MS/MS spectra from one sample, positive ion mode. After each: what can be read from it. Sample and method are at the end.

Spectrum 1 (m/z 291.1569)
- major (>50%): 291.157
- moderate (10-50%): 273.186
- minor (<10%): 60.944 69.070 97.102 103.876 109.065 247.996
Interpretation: Best ion formula, uncertain: C15H24NaO4+. This scan alone may not settle the call. RT = 5.6 min

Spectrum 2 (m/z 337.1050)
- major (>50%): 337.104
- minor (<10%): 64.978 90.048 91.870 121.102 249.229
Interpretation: Best ion formula, uncertain: C18H18NaO5+. RT = 5.7 min

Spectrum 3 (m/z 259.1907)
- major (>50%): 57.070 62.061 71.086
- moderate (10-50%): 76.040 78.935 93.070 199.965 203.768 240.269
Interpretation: Likely formula C14H26O4 ([M+H]+, ion C14H27O4+). RT = 5.8 min

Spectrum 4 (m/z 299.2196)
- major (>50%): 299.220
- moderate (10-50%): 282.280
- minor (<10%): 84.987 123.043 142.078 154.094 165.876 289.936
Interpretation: Ion formula C15H32NaO4+; adduct and structure open. Another ion of the same compound would help confirm this. RT = 5.8 min

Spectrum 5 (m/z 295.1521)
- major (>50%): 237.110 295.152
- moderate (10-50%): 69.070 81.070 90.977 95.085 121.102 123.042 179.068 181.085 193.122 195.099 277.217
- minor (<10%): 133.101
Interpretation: Likely formula C14H24O5 ([M+Na]+, ion C14H24NaO5+). RT = 5.9 min.
Structure candidates for C14H24O5 [M+Na]+, most likely first: CC(CC1COC(C)(C)O1)C1OC(C)(C)OC1C=O, p=0.09 | CC=CC1OC(C)(C)OC1C(O)C1COC(C)(C)O1, p=0.05 | none of these, p=0.86
Annotated peaks: 295.152 precursor | 237.110 C11H18NaO4+ (C3H6O lost) | 195.099 C9H16NaO3+ (C5H8O2 lost) | 193.122 C12H17O2+ (C2H7NaO3 lost) | 181.085 C8H14NaO3+ (C6H10O2 lost) | 179.068 C8H12NaO3+ (C6H12O2 lost) | 133.101 C10H13+ (C4H11NaO5 lost) | 123.042 C5H8NaO2+ (C9H16O3 lost) | 121.102 C9H13+ (C5H11NaO5 lost) | 95.085 C7H11+ | 81.070 C6H9+ | 69.070 C5H9+

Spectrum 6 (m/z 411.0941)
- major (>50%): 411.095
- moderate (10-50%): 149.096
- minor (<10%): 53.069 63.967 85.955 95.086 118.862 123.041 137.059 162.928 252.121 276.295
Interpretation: Fragments with one fitting formula: 149.096 C10H13O+, 95.086 C7H11+. RT = 6.7 min

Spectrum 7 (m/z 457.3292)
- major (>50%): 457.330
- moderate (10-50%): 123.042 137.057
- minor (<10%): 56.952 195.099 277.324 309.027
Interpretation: Best ion formula, uncertain: C27H46NaO4+. RT = 6.8 min.
Structure candidates for C27H46O4 [M+Na]+, most likely first: octadecyl 3-(3,4-dihydroxyphenyl)propanoate, CCCCCCCCCCCCCCCCCCOC(=O)CCc1ccc(O)c(O)c1, p=0.06 | O=C(O)CCCCCCCCCCCCCCCCCCCCc1ccc(O)c(O)c1 (in silico), p=0.05 | 3-(3,4-dihydroxyphenyl)propyl octadecanoate, CCCCCCCCCCCCCCCCCC(=O)OCCCc1ccc(O)c(O)c1, p=0.03 | none of these, p=0.86
Annotated peaks: 457.330 precursor | 195.099 C9H16NaO3+ | 137.057 C6H10NaO2+ | 123.042 C5H8NaO2+

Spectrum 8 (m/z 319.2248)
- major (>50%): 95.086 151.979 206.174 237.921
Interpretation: Best ion formula, uncertain: C18H32NaO3+. Another ion of the same compound would help confirm this. Much of the strong signal is not assigned to this ion. RT = 6.9 min

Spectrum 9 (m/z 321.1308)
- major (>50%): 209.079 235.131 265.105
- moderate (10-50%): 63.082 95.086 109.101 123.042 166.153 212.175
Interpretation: Best ion formula, uncertain: C15H22NaO6+. RT = 7.1 min.
Annotated peaks: 265.105 C12H18NaO5+ (C3H4O lost) | 235.131 C12H20NaO3+ (C3H2O3 lost) | 209.079 C9H14NaO4+ (C6H8O2 lost) | 123.042 C5H8NaO2+ (C10H14O4 lost) | 109.101 C8H13+ | 95.086 C7H11+

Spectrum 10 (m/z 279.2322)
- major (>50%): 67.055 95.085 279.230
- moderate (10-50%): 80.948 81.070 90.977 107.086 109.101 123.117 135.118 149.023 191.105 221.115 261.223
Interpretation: Tentatively the lipid FA 18:2;O (C18H32O3, [M+H-H2O]+). RT = 7.7 min.
Annotated peaks: 279.230 precursor | 261.223 C18H29O+ (H2O lost) | 135.118 C10H15+ (C8H16O2 lost) | 123.117 C9H15+ (C9H16O2 lost) | 109.101 C8H13+ (C10H18O2 lost) | 107.086 C8H11+ (C10H20O2 lost) | 95.085 C7H11+ (C11H20O2 lost) | 81.070 C6H9+ (C12H22O2 lost) | 67.055 C5H7+

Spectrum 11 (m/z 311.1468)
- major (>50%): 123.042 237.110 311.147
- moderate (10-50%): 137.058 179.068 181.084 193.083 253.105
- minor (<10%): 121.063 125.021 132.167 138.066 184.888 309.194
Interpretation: Likely formula C14H24O6 ([M+Na]+, ion C14H24NaO6+). RT = 8.2 min.
Annotated peaks: 311.147 precursor | 253.105 C11H18NaO5+ (C3H6O lost) | 237.110 C11H18NaO4+ (C3H6O2 lost) | 193.083 C9H14NaO3+ (C5H10O3 lost) | 181.084 C8H14NaO3+ (C6H10O3 lost) | 179.068 C8H12NaO3+ (C6H12O3 lost) | 137.058 C6H10NaO2+ (C8H14O4 lost) | 125.021 C4H6NaO3+ (C10H18O3 lost) | 123.042 C5H8NaO2+ (C9H16O4 lost) | 121.063 C6H10NaO+ (C8H14O5 lost)

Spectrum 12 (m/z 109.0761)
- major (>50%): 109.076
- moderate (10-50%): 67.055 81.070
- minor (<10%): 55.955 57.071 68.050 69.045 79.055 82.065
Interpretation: Likely formula C6H8N2 ([M+H]+, ion C6H9N2+). RT = 10.6 min

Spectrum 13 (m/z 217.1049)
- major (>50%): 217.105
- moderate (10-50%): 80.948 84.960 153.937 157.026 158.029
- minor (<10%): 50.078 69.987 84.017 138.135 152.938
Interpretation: Reads as inorganic or metal-containing ion. This scan alone may not settle the call. RT = 12.0 min

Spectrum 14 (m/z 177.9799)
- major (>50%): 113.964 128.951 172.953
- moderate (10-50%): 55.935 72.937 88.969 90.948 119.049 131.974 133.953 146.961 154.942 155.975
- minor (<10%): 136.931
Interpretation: Reads as inorganic or metal-containing ion. RT = 12.0 min

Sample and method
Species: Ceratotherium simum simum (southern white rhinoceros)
Acquired on: Q Exactive
Sample: latitude and longitude as deposited: 32.88 N, 117.23 W; method: C18 reverse phase, positive ESI, Q Exactive; setting: zoo; material: feces; extract: methanol-water (1:1); sex: female; health: healthy
Title: SD Zoo - Rhino fecal samples 2019
Keywords: Rhino, fecal
